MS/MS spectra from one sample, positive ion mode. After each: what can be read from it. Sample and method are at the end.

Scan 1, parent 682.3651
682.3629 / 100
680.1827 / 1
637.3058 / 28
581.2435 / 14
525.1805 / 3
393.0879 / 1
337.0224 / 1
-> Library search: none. Formula candidates: C31H56NO15+ 0.72. Assuming C31H56NO15+: fragments: 637.3058 C29H49O15+, 581.2435 C25H41O15+, 525.1805 C21H33O15+. Losses from the precursor: C2H7N to 637.3058. Elutes at 2.6 min.

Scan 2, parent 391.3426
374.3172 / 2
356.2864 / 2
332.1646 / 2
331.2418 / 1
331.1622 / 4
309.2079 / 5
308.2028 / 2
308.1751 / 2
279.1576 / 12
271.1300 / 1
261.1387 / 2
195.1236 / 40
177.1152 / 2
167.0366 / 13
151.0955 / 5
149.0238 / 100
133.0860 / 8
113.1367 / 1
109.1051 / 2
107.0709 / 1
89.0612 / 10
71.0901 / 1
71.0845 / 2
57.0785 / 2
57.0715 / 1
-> Ion formula C22H47O5+; adduct and structure open. A better scan would help confirm this. Elutes at 2.6 min.

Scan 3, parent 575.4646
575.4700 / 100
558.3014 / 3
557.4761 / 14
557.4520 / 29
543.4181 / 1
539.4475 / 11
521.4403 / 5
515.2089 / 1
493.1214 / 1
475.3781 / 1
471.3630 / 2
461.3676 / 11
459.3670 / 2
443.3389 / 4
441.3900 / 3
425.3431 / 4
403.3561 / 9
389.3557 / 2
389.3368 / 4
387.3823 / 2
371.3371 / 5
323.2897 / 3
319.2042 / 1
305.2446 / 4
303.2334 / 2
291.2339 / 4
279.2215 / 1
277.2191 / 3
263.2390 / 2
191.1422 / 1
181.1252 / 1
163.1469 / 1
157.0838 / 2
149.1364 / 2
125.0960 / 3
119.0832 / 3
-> Ion formula probably C36H63O5+. A better scan would help confirm this. Elutes at 2.6 min.

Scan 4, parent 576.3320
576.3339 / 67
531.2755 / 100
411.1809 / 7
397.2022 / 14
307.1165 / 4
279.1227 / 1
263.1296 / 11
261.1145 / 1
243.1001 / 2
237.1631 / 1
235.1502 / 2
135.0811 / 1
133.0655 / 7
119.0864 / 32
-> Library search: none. Formula candidates: C28H51NO9P+ 0.21. Losses from the precursor: C2H7N to 531.2755. Fragments with one fitting formula: 119.0864 C9H11+. Elutes at 2.6 min.

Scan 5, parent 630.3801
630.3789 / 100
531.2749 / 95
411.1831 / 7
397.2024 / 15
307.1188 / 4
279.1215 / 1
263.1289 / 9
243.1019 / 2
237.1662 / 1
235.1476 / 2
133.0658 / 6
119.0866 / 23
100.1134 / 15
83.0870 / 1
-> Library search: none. Formula candidates: C39H52NO6+ 0.42. Fragments with one fitting formula: 119.0866 C9H11+. Elutes at 2.6 min.

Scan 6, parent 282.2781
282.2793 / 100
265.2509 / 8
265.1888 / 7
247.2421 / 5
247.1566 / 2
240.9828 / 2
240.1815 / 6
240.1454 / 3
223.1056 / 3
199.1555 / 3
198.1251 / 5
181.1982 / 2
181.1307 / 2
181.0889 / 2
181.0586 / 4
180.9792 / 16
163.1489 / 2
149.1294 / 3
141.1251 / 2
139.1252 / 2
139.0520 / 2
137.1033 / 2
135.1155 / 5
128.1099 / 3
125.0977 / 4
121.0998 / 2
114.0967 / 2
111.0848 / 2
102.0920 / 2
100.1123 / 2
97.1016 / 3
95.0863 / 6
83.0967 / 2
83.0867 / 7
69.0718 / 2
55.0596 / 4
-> Ion formula C18H36NO+; adduct and structure open. A better scan would help confirm this. Elutes at 2.7 min.

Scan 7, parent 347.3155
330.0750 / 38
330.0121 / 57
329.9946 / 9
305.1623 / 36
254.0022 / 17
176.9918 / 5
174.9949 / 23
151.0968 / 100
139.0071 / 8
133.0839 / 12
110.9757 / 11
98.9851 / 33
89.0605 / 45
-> Tentatively 2-[2-(2-tetradecoxyethoxy)ethoxy]ethanol, CCCCCCCCCCCCCCOCCOCCOCCO or a related isomer (C20H42O4, [M+H]+). Elutes at 2.7 min.

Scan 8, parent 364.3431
364.3442 / 39 [C20H46NO4+ precursor]
347.3161 / 36 [C20H43O4+ loss of NH3]
151.0972 / 100 [C6H15O4+]
133.0868 / 9
107.0732 / 1
89.0618 / 25
-> Tentatively 2-[2-(2-tetradecoxyethoxy)ethoxy]ethanol, CCCCCCCCCCCCCCOCCOCCOCCO or a related isomer (C20H42O4, [M+NH4]+). Class: Organooxygen compounds. Estimated probability 0.59. Elutes at 2.7 min.
Structure candidates for C20H42O4 [M+NH4]+, most likely first: 0.59 2-[2-(2-tetradecoxyethoxy)ethoxy]ethanol, CCCCCCCCCCCCCCOCCOCCOCCO | 0.41 none of these

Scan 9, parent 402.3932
402.3936 / 93 [C24H52NO3+ precursor]
385.3237 / 1
385.2822 / 6
367.3635 / 5
139.0727 / 1
100.1123 / 100 [C6H14N+]
88.1161 / 2
83.0868 / 10
55.0577 / 3
-> Ion formula probably C24H52NO3+. A better scan would help confirm this. Estimated probability 0.73. Elutes at 2.7 min.

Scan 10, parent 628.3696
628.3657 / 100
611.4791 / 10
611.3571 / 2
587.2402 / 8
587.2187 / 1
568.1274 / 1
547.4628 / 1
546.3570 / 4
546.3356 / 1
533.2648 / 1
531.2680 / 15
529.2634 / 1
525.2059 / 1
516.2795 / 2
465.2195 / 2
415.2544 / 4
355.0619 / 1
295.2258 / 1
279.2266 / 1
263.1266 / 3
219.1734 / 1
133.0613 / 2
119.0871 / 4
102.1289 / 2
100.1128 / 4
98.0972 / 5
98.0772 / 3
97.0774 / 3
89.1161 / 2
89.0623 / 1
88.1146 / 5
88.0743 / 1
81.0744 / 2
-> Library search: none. No formula scored well. Fragments with one fitting formula: 100.1128 C6H14N+, 98.0972 C6H12N+. Elutes at 2.8 min.

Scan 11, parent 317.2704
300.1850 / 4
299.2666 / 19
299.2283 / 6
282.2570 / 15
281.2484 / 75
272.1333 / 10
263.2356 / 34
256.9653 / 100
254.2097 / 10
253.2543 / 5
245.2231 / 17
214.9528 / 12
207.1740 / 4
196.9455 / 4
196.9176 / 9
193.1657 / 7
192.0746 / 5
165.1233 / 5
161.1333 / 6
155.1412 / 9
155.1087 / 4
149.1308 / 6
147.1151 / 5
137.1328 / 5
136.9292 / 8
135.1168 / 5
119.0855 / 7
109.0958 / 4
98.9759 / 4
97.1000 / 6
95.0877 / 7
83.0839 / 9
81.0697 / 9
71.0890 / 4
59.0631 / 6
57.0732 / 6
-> Ion formula C18H37O4+; adduct and structure open. Elutes at 2.8 min.

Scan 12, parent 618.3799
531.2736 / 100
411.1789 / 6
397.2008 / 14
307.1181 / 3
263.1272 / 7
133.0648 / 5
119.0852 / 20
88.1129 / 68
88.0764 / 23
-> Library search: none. Formula candidates: C38H52NO6+ 0.58. Assuming C38H52NO6+: fragment formulas: 531.2736 C33H39O6+, 411.1789 C24H27O6+, 397.2008 C24H29O5+, 263.1272 C15H19O4+, 133.0648 C9H9O+, 119.0852 C9H11+, 88.1129 C5H14N+, 88.0764 C4H10NO+. Elutes at 2.8 min.

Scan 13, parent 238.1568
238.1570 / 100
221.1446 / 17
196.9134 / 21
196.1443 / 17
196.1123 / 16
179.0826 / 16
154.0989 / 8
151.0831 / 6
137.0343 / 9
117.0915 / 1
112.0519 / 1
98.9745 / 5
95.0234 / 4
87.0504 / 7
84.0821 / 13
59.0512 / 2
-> Ion formula probably C12H20N3O2+. A better scan would help confirm this. Elutes at 2.8 min.

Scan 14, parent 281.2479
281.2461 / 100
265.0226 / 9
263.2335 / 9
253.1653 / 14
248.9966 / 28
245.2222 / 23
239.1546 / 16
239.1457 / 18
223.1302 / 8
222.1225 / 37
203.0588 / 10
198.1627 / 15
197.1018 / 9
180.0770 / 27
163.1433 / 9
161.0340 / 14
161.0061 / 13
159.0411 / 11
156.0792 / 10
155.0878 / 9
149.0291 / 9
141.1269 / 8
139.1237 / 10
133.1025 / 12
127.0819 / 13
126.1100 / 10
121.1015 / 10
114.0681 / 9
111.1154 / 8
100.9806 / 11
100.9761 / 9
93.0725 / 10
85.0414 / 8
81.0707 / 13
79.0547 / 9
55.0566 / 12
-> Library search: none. No formula scored well. Fragments with one fitting formula: 121.1015 C9H13+, 81.0707 C6H9+, 79.0547 C6H7+. Elutes at 2.8 min.

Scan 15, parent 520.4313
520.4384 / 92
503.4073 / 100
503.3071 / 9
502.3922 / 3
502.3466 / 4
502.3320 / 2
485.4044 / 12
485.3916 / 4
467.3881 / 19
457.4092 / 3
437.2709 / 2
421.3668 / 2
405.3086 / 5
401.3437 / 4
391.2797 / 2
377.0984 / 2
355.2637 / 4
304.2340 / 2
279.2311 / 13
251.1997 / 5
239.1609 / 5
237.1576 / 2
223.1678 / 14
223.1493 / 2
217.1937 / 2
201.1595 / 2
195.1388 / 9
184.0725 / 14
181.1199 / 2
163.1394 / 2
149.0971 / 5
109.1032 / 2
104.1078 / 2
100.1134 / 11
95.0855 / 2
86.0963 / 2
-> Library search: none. Formula candidates: C27H58N3O6+ 0.10. Fragments with one fitting formula: 149.0971 C10H13O+. Elutes at 2.8 min.

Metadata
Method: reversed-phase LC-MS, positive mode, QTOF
Run type: pooled QC
Dataset: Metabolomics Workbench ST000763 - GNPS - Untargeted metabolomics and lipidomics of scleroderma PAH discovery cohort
